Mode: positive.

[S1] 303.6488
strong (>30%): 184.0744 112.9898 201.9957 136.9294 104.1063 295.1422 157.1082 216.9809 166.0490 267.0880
No confident match or formula. Elutes at 251 s.

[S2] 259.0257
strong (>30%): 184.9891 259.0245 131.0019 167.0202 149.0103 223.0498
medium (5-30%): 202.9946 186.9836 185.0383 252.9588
Reads as metal adduct ion. Elutes at 262 s.

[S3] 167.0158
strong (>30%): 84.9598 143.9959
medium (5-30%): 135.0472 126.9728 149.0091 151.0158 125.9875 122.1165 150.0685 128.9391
Probably not a sample metabolite as such: manganese adduct ion, MnC6H10NO+. Elutes at 276 s.

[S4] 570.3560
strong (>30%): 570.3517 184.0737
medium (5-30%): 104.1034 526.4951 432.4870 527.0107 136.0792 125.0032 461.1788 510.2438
A weak lead: LPC 22:5, C30H52NO7P, [M+H]+. Elutes at 278 s.

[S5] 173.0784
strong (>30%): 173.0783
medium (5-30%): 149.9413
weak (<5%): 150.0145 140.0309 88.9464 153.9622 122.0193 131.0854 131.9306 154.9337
Ion formula probably C6H14NaO4+. The call may need more than this one scan. Elutes at 301 s.

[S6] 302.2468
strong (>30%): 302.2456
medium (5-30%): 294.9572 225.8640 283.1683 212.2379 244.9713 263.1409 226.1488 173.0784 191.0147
Composition C18H33NNaO+; not identified further. This ion alone may not settle the call. Elutes at 362 s.

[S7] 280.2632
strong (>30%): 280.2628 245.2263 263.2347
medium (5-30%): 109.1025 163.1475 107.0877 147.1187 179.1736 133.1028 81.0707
A weak lead: FA 18:2 amide, C18H33NO, [M+H]+. Elutes at 363 s.

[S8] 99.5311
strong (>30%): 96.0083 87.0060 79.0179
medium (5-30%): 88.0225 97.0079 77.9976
Not annotated. Elutes at 400 s.

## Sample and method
Species: Mus musculus
Mass spectrometer: Bruker impact HD (Q-TOF)
Time: embryonic day 15.5
Study: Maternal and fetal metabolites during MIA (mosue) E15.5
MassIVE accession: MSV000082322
